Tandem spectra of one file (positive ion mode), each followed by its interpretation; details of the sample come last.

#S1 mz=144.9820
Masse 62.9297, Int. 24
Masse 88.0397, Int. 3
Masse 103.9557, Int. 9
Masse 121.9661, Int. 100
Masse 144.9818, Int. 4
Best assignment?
Reads as inorganic or metal-containing ion. RT = 1.9 min

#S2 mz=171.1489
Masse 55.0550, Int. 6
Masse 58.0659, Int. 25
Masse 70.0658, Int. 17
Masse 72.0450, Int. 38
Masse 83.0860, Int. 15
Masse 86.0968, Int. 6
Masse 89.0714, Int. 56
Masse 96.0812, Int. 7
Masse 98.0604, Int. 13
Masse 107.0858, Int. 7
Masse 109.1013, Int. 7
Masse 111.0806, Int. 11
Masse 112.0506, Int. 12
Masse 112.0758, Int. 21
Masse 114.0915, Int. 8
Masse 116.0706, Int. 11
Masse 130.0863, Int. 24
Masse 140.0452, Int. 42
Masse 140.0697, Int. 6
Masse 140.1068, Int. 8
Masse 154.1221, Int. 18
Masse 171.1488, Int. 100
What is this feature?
C9H19N2O+; most likely C9H18N2O as [M+H]+. No structure assigned. RT = 1.8 min.
Assigned peaks: m/z 55.0550 C4H7+ (loss of C5H12N2O); m/z 58.0659 C3H8N+ (loss of C6H11NO); m/z 70.0658 C4H8N+ (loss of C5H11NO); m/z 72.0450 C3H6NO+ (loss of C6H13N); m/z 83.0860 C6H11+ (loss of C3H8N2O); m/z 86.0968 C5H12N+ (loss of C4H7NO); m/z 89.0714 C3H9N2O+ (loss of C6H10); m/z 96.0812 C6H10N+ (loss of C3H9NO); m/z 98.0604 C5H8NO+ (loss of C4H11N); m/z 107.0858 C8H11+ (loss of CH8N2O); m/z 109.1013 C8H13+ (loss of CH6N2O); m/z 111.0806 C7H11O+ (loss of C2H8N2); m/z 112.0758 C6H10NO+ (loss of C3H9N); m/z 114.0915 C6H12NO+ (loss of C3H7N); m/z 140.1068 C8H14NO+ (loss of CH5N); m/z 154.1221 C9H16NO+ (loss of NH3); m/z 171.1488 C9H19N2O+ precursor

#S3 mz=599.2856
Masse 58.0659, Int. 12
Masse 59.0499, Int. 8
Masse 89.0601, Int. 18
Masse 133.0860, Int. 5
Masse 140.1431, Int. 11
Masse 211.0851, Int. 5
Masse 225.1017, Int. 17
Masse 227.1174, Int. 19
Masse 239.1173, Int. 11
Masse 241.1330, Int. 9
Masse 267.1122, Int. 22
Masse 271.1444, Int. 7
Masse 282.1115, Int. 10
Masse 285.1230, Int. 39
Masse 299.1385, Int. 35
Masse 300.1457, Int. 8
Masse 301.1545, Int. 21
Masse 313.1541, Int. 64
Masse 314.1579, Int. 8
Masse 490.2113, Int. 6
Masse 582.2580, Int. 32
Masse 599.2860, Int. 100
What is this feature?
C34H39N4O6+; most likely C34H38N4O6 as [M+H]+. No structure assigned. RT = 1.9 min

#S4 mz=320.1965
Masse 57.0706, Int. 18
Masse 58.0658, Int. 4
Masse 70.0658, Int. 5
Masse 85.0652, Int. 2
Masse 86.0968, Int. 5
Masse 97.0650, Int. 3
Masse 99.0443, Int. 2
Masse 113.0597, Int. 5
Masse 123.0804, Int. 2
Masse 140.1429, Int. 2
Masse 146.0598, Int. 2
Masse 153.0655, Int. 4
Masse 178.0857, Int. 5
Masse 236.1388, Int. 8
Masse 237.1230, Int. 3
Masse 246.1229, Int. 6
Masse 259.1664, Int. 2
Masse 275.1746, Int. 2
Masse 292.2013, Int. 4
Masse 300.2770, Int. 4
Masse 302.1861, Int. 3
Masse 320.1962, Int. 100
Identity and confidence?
Ion formula probably C17H26N3O3+. RT = 1.9 min.
Assigned peaks: m/z 57.0706 C4H9+; m/z 58.0658 C3H8N+; m/z 70.0658 C4H8N+; m/z 85.0652 C5H9O+; m/z 86.0968 C5H12N+; m/z 97.0650 C6H9O+; m/z 99.0443 C5H7O2+; m/z 113.0597 C6H9O2+; m/z 123.0804 C8H11O+ (loss of C9H15N3O2); m/z 140.1429 C9H18N+ (loss of C8H8N2O3); m/z 146.0598 C9H8NO+ (loss of C8H18N2O2); m/z 153.0655 C7H9N2O2+ (loss of C10H17NO); m/z 178.0857 C10H12NO2+ (loss of C7H14N2O); m/z 237.1230 C12H17N2O3+ (loss of C5H9N); m/z 302.1861 C17H24N3O2+ (loss of H2O); m/z 320.1962 C17H26N3O3+ precursor

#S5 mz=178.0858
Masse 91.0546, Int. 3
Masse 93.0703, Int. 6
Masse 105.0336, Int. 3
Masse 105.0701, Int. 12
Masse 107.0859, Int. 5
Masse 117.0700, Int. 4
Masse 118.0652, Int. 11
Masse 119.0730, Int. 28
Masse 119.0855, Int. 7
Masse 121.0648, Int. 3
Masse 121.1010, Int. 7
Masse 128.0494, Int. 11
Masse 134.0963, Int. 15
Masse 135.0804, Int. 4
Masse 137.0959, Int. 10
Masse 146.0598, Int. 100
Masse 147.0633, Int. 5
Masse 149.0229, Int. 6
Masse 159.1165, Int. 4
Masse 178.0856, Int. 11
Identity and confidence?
C10H12NO2+; most likely C10H11NO2 as [M+H]+. No structure assigned. RT = 1.9 min.
Assigned peaks: m/z 93.0703 C7H9+ (loss of C3H3NO2); m/z 105.0701 C8H9+ (loss of C2H3NO2); m/z 107.0859 C8H11+ (loss of C2HNO2); m/z 117.0700 C9H9+ (loss of CH3NO2); m/z 118.0652 C8H8N+ (loss of C2H4O2); m/z 119.0730 C8H9N+•; m/z 119.0855 C9H11+ (loss of CHNO2); m/z 128.0494 C9H6N+ (loss of CH6O2); m/z 134.0963 C9H12N+ (loss of CO2); m/z 146.0598 C9H8NO+ (loss of CH4O); m/z 178.0856 C10H12NO2+ precursor
Chance of each structure for C10H11NO2 [M+H]+: 41% methyl 2,3-dihydroindole-1-carboxylate, COC(=O)N1CCc2ccccc21; 3% 4-methoxy-3,4-dihydro-2H-isoquinolin-1-one, COC1CNC(=O)c2ccccc21; 56% not listed

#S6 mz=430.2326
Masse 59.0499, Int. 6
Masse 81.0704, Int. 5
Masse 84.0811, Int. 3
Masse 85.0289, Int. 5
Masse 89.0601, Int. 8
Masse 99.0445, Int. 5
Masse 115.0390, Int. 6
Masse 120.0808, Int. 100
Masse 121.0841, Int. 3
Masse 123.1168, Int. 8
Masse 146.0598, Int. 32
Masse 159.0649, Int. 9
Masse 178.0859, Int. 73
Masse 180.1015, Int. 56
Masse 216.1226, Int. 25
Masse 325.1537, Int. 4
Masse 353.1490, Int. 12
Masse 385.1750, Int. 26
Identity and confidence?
Neutral losses: C2H7N to 385.1750. Low-mass fragments fit 123.1168 C9H15+, 120.0808 C8H10N+, 115.0390 C5H7O3+, 99.0445 C5H7O2+, 89.0601 C4H9O2+, 85.0289 C4H5O2+. Possible markers: 120.0808 (phenylalanine immonium). RT = 1.9 min

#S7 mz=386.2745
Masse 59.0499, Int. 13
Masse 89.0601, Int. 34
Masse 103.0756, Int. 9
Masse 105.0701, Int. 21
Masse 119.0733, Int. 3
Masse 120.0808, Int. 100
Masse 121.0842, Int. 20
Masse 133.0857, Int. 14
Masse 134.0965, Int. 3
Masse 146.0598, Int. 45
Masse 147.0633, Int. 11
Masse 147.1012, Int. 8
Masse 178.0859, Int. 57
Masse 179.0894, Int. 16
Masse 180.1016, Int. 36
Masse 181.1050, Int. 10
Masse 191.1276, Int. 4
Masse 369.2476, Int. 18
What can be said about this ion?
The ion is C17H40NO8+. Class: Organooxygen compounds. A better scan would help confirm this. RT = 1.8 min.
Assigned peaks: m/z 59.0499 C3H7O+; m/z 89.0601 C4H9O2+; m/z 103.0756 C5H11O2+; m/z 105.0701 C8H9+; m/z 133.0857 C6H13O3+; m/z 147.1012 C7H15O3+; m/z 178.0859 C10H12NO2+; m/z 180.1016 C10H14NO2+

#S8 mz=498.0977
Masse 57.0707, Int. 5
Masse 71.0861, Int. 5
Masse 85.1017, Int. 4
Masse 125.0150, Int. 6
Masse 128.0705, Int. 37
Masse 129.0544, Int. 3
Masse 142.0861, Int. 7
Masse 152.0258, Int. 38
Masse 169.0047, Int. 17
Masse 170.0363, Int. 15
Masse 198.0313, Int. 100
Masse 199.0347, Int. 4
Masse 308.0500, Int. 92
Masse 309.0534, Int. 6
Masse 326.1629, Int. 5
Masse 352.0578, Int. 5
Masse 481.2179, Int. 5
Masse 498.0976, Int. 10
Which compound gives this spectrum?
C22H25ClNO8S+; most likely C22H24ClNO8S as [M+H]+. No structure assigned. RT = 2.0 min.
Assigned peaks: m/z 57.0707 C4H9+; m/z 71.0861 C5H11+; m/z 125.0150 C7H6Cl+; m/z 128.0705 C6H10NO2+; m/z 142.0861 C7H12NO2+; m/z 152.0258 C8H7ClN+; m/z 169.0047 C8H6ClO2+; m/z 170.0363 C8H9ClNO+; m/z 198.0313 C9H9ClNO2+; m/z 352.0578 C16H15ClNO6+ (loss of C6H10O2S); m/z 498.0976 C22H25ClNO8S+ precursor
Chance of each structure for C22H24ClNO8S [M+H]+: 15% COC(=O)C1OC(OC(=O)C(c2ccccc2Cl)N2CCc3sccc3C2)C(O)C(O)C1O (in silico); 85% not listed

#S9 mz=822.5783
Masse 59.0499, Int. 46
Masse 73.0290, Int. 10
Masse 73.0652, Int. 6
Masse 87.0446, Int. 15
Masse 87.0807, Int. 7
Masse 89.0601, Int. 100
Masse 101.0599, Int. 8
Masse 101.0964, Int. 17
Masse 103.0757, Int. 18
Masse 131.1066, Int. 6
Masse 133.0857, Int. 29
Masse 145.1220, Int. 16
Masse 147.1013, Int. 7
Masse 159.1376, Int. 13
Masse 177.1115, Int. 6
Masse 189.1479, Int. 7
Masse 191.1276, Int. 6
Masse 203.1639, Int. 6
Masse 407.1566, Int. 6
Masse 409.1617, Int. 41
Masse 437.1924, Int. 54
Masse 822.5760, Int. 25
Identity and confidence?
Low-mass fragments fit 133.0857 C6H13O3+, 131.1066 C7H15O2+, 103.0757 C5H11O2+, 101.0964 C6H13O+, 101.0599 C5H9O2+, 89.0601 C4H9O2+, 87.0807 C5H11O+, 87.0446 C4H7O2+, 73.0652 C4H9O+, 73.0290 C3H5O2+. Possible markers: 133.0857 (polyethylene glycol unit), 89.0601 (polyethylene glycol unit). RT = 2.0 min

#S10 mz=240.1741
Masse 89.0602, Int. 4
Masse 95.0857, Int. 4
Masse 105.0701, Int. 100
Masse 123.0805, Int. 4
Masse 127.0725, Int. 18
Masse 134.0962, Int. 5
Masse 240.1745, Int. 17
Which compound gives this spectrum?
Ion formula probably C17H22N+. Class: Benzene and substituted derivatives. RT = 2.0 min.
Assigned peaks: m/z 105.0701 C8H9+ (loss of C9H13N); m/z 134.0962 C9H12N+ (loss of C8H10); m/z 240.1745 C17H22N+ precursor
Chance of each structure: 28% benzyl-dimethyl-[(4-methylphenyl)methyl]azanium, Cc1ccc(C[N+](C)(C)Cc2ccccc2)cc1 as [M]+; 4% Cc1ccccc1C[N+](C)(C)Cc1ccccc1 as [M]+ (in silico); 4% Demelverine, CN(CCc1ccccc1)CCc1ccccc1 as [M+H]+; 64% not listed

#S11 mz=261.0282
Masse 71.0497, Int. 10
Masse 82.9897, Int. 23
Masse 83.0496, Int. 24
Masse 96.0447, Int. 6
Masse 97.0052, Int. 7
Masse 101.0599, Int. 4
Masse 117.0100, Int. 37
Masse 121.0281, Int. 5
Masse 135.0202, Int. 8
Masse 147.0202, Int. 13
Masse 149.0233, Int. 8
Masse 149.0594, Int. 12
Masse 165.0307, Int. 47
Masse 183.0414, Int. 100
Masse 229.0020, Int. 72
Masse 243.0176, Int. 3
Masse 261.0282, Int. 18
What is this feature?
Likely calcium adduct ion: CaC8H13O7+. RT = 2.0 min

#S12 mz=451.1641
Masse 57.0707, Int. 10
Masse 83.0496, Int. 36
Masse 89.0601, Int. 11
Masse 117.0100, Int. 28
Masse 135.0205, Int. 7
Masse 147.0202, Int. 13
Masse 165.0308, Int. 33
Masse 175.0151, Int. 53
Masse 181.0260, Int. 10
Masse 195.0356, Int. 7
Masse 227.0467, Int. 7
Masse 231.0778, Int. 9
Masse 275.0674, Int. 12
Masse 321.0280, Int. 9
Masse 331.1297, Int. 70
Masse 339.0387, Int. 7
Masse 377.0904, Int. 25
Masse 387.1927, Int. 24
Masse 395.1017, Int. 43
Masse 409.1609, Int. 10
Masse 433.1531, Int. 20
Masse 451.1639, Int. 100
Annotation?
Ion formula probably C19H33O8P2+. RT = 1.9 min.
Assigned peaks: m/z 57.0707 C4H9+; m/z 83.0496 C5H7O+; m/z 89.0601 C4H9O2+; m/z 135.0205 C4H8O3P+; m/z 147.0202 C5H8O3P+; m/z 165.0308 C5H10O4P+; m/z 175.0151 C6H8O4P+; m/z 181.0260 C5H10O5P+; m/z 227.0467 C10H12O4P+; m/z 231.0778 C10H16O4P+; m/z 395.1017 C15H25O8P2+ (loss of C4H8); m/z 451.1639 C19H33O8P2+ precursor

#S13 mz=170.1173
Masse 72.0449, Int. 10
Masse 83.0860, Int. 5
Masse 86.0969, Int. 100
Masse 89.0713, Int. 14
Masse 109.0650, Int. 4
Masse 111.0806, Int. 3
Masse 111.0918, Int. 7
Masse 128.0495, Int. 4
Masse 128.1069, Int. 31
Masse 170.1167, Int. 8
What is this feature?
C9H16NO2+; most likely C9H15NO2 as [M+H]+. No structure assigned. RT = 2.0 min.
Assigned peaks: m/z 72.0449 C3H6NO+ (loss of C6H10O); m/z 83.0860 C6H11+ (loss of C3H5NO2); m/z 86.0969 C5H12N+ (loss of C4H4O2); m/z 128.1069 C7H14NO+ (loss of C2H2O); m/z 170.1167 C9H16NO2+ precursor

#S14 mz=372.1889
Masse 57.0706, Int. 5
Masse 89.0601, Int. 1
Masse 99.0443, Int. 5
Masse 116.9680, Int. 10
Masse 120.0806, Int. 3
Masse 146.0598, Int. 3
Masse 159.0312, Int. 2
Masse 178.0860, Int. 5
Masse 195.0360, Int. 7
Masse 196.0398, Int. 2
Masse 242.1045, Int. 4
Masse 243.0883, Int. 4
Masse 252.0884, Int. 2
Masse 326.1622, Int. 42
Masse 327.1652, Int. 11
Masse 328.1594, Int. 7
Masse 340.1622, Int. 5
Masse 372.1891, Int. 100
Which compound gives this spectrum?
The ion is C18H27N3NaO4+. Another ion of the same compound would help confirm this. RT = 1.9 min

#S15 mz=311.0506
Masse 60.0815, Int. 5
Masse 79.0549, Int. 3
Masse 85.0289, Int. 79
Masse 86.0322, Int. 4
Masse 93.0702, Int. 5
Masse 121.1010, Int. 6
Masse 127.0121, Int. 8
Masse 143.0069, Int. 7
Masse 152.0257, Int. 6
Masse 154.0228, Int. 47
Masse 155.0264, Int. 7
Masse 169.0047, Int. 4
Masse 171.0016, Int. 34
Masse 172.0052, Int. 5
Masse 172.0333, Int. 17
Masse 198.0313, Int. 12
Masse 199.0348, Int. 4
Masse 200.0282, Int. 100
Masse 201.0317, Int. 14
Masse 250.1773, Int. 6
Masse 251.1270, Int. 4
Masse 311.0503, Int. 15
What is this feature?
Ranked ion formulas (unconfirmed): C12H11N2O8+ 0.68. If right, neutral C12H10N2O8, [M+H]+. Low-mass fragments fit 85.0289 C4H5O2+. Possible markers: 85.0289 (the acylcarnitine marker). RT = 1.9 min

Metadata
Organism or sample type: Homo sapiens
Mass spectrometer: Q-Exactive MS
Study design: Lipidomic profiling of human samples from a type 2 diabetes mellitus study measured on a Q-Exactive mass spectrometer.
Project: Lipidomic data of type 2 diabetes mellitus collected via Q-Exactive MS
Tags: metabolomics
